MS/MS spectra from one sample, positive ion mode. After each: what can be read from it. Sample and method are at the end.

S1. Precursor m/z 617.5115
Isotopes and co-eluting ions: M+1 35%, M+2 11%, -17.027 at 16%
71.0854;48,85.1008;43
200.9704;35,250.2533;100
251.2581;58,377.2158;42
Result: Best ion formula, uncertain: C37H70NaO5+. A better scan would help confirm this. RT 17.1 min. Collision energy 30.

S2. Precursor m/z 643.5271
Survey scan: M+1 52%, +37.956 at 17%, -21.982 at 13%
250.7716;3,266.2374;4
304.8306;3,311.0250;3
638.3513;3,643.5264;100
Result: Best ion formula, uncertain: C39H72NaO5+. A better scan would help confirm this. RT 17.1 min. Collision energy 30.

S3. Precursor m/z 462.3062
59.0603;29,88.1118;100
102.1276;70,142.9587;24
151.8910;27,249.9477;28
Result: Fragments with one fitting formula: 102.1276 C6H16N+, 88.1118 C5H14N+, 59.0603 C2H7N2+. No confident formula. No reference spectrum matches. The spectrum may be mixed. RT 17.1 min. Collision energy 30.

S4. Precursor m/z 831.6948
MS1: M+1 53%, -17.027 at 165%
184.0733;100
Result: Likely formula C47H95N2O7P ([M+H]+, ion C47H96N2O7P+). RT 17.2 min. Collision energy 30.
Peak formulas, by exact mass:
- 184.0733 = C5H15NO4P+

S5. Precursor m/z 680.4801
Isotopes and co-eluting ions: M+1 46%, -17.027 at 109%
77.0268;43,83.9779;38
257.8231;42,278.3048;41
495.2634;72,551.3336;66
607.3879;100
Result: Best ion formula, uncertain: C42H67NO4P+. A better scan would help confirm this. RT 17.1 min. Collision energy 30.

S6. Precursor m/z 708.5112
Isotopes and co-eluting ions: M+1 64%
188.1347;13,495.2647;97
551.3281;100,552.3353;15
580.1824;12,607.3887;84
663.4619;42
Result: Ranked ion formulas (unconfirmed): C44H71NO4P+ 0.25. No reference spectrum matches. RT 17.1 min. Collision energy 30.

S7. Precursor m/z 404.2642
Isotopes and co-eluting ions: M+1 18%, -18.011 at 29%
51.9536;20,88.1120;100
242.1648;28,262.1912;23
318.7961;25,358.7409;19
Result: Best ion formula, uncertain: C20H38NO7+. A better scan would help confirm this. RT 17.1 min. Collision energy 30.

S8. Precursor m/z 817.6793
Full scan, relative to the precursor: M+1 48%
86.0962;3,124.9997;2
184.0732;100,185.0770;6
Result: Likely formula C46H90NO7P ([M+NH4]+, ion C46H94N2O7P+). A better scan would help confirm this. RT 17.1 min. Collision energy 30.
Peak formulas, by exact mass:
- 184.0732 = C5H15NO4P+

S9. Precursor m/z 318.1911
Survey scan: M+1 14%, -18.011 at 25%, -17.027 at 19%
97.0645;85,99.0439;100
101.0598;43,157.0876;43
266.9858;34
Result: Best ion formula, uncertain: C15H28NO6+. RT 17.2 min. Collision energy 30.
Peak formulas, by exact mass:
- 157.0876 = C11H11N+•
- 101.0598 = C5H9O2+
- 99.0439 = C5H7O2+
- 97.0645 = C6H9O+

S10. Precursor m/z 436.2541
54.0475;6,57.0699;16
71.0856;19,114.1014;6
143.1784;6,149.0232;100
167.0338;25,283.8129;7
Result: Fragments with one fitting formula: 71.0856 C5H11+, 57.0699 C4H9+. No confident formula. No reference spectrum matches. The spectrum may be mixed. RT 17.2 min. Collision energy 30.

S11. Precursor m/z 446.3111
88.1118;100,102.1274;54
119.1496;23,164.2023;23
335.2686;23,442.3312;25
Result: Fragments with one fitting formula: 102.1274 C6H16N+, 88.1118 C5H14N+. No confident formula. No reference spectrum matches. The spectrum may be mixed. RT 17.1 min. Collision energy 30.

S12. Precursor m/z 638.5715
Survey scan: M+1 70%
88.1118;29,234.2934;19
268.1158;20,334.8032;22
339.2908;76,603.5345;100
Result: Best ion formula, uncertain: C39H76NO5+. RT 17.2 min. Collision energy 30.
Peak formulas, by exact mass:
- 603.5345 = C39H71O4+ (H2O + NH3 lost)
- 339.2908 = C24H37N+•

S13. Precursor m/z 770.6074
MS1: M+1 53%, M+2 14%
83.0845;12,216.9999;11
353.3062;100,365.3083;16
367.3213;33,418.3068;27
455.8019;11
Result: Best ion formula, uncertain: C44H85NO7P+. RT 17.1 min. Collision energy 30.
Peak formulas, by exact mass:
- 418.3068 = C22H45NO4P+
- 353.3062 = C25H39N+•
- 83.0845 = C6H11+

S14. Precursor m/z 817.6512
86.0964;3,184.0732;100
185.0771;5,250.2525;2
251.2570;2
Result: Likely the lipid PC 38:1 (C46H90NO8P, [M+H]+). The selected precursor is its M+1 isotope peak. The spectrum may be mixed. RT 17.2 min. Collision energy 30.

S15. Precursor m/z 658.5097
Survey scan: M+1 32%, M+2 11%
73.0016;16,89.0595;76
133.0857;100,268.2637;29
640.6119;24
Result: Best ion formula, uncertain: C33H72NO11+. RT 17.1 min. Collision energy 30.
Peak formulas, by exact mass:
- 268.2637 = C17H34NO+
- 133.0857 = C6H13O3+
- 89.0595 = C4H9O2+

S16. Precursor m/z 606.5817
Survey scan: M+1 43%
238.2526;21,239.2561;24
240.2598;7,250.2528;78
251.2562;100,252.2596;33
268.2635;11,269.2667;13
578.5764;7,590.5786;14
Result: Ion formula C39H76NO3+; adduct and structure open. Much of the strong signal is not assigned to this ion. RT 17.2 min. Collision energy 30.

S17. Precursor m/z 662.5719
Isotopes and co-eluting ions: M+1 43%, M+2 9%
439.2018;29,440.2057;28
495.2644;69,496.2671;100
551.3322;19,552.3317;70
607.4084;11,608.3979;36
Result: Ion formula C41H76NO5+; adduct and structure open. A better scan would help confirm this. Much of the strong signal is not assigned to this ion. RT 17.2 min. Collision energy 30.

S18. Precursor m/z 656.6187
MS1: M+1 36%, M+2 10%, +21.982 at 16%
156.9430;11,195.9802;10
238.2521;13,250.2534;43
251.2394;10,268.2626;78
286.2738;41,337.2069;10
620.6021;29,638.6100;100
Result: Ion formula C40H82NO5+; adduct and structure open. Likely class: Sphingolipids. RT 17.1 min. Collision energy 30.
Peak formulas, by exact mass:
- 286.2738 = C17H36NO2+
- 268.2626 = C17H34NO+
- 250.2534 = C17H32N+
- 238.2521 = C16H32N+

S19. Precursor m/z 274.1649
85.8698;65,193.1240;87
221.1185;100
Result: Best ion formula, uncertain: C13H24NO5+. A better scan would help confirm this. The spectrum may be mixed. RT 17.1 min. Collision energy 30.

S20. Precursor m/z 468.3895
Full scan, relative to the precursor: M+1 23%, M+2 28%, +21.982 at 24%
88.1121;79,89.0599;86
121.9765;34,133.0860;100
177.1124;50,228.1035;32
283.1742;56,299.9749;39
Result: Best ion formula, uncertain: C24H54NO7+. Likely class: Organooxygen compounds. RT 17.1 min. Collision energy 30.
Peak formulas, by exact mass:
- 283.1742 = C12H27O7+

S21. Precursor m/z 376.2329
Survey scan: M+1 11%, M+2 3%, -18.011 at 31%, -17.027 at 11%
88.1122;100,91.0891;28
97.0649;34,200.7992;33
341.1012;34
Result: Best ion formula, uncertain: C18H34NO7+. A better scan would help confirm this. RT 17.1 min. Collision energy 30.
Peak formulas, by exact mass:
- 97.0649 = C6H9O+
- 88.1122 = C5H14N+

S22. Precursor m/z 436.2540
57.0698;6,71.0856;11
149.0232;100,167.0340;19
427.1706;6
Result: Fragments with one fitting formula: 71.0856 C5H11+, 57.0698 C4H9+. No confident formula. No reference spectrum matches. The spectrum may be mixed. RT 17.1 min. Collision energy 30.

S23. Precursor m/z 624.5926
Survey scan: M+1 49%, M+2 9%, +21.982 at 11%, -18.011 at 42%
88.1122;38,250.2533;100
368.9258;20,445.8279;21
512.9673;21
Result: A weak lead: Cer 39:1;O3, C39H77NO4, [M+H]+. RT 17.1 min. Collision energy 30.
Peak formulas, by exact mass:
- 250.2533 = C17H32N+
- 88.1122 = C5H14N+

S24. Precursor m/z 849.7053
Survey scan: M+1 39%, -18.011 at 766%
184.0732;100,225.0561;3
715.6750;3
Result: Likely the lipid PC 39:0 (C47H94NO8P, [M+NH4]+). RT 17.2 min. Collision energy 30.
Peak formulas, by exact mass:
- 184.0732 = C5H15NO4P+

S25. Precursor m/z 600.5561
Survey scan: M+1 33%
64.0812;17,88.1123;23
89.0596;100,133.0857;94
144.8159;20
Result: Best ion formula, uncertain: C36H74NO5+. RT 17.1 min. Collision energy 30.

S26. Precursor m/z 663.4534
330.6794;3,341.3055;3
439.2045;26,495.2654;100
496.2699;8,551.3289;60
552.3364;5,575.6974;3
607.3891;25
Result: Likely Tris(2,4-di-tert-butylphenyl)phosphate, CC(C)(C)c1ccc(OP(=O)(Oc2ccc(C(C)(C)C)cc2C(C)(C)C)Oc2ccc(C(C)(C)C)cc2C(C)(C)C)c(C(C)(C)C)c1 (C42H63O4P, [M+H]+). The spectrum may be mixed. RT 17.2 min. Collision energy 30.
Chance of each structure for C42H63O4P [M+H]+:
- Tris(2,4-di-tert-butylphenyl)phosphate, CC(C)(C)c1ccc(OP(=O)(Oc2ccc(C(C)(C)C)cc2C(C)(C)C)Oc2ccc(C(C)(C)C)cc2C(C)(C)C)c(C(C)(C)C)c1: 0.82
- other: 0.18
Peak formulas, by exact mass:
- 607.3891 = C38H56O4P+ (C4H8 lost)
- 551.3289 = C34H48O4P+
- 495.2654 = C30H40O4P+

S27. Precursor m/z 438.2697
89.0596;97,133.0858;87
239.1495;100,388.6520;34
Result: Best ion formula, uncertain: C20H40NO9+. This ion alone may not settle the call. The spectrum may be mixed. RT 17.1 min. Collision energy 30.
Peak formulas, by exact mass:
- 133.0858 = C6H13O3+
- 89.0596 = C4H9O2+

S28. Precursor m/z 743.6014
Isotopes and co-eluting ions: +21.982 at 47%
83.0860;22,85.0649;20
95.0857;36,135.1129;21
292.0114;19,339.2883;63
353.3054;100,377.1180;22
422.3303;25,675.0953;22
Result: Ion formula C46H80NO6+; adduct and structure open. The selected precursor is its M+1 isotope peak. RT 17.1 min. Collision energy 30.

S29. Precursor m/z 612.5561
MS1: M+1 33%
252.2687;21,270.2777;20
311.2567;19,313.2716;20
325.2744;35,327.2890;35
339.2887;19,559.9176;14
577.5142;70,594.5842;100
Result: Ion formula C37H74NO5+; adduct and structure open. RT 17.1 min. Collision energy 30.

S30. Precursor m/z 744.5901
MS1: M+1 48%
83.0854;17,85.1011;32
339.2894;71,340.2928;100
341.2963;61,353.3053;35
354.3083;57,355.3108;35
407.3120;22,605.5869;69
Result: Ion formula C42H83NO7P+; adduct and structure open. Likely class: Glycerophospholipids. RT 17.2 min. Collision energy 30.
Peak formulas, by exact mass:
- 605.5869 = C40H77O3+
- 353.3053 = C22H41O3+
- 339.2894 = C21H39O3+
- 85.1011 = C6H13+
- 83.0854 = C6H11+

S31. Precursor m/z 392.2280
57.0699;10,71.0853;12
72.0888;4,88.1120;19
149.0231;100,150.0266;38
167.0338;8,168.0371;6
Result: Best ion formula, uncertain: C18H34NO8+. This ion alone may not settle the call. The spectrum may be mixed. RT 17.1 min. Collision energy 30.
Peak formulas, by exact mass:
- 167.0338 = C8H7O4+
- 149.0231 = C8H5O3+
- 88.1120 = C5H14N+
- 71.0853 = C5H11+
- 57.0699 = C4H9+

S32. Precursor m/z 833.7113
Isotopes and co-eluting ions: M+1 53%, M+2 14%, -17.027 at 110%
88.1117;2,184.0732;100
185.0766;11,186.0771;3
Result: Likely formula C47H97N2O7P ([M+H]+, ion C47H98N2O7P+). A better scan would help confirm this. RT 17.1 min. Collision energy 30.
Peak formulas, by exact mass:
- 184.0732 = C5H15NO4P+

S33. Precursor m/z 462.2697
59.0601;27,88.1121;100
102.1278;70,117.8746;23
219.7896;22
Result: Fragments with one fitting formula: 102.1278 C6H16N+, 88.1121 C5H14N+, 59.0601 C2H7N2+. No confident formula. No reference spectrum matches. The spectrum may be mixed. RT 17.1 min. Collision energy 30.

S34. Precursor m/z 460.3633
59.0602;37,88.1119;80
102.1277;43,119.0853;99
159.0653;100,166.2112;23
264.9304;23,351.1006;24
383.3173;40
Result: Best ion formula, uncertain: C25H50NO6+. The spectrum may be mixed. RT 17.1 min. Collision energy 30.
Peak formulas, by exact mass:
- 159.0653 = C7H11O4+
- 119.0853 = C9H11+

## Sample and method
Instrument: Thermo Orbitrap ID-X Tribrid
Sample: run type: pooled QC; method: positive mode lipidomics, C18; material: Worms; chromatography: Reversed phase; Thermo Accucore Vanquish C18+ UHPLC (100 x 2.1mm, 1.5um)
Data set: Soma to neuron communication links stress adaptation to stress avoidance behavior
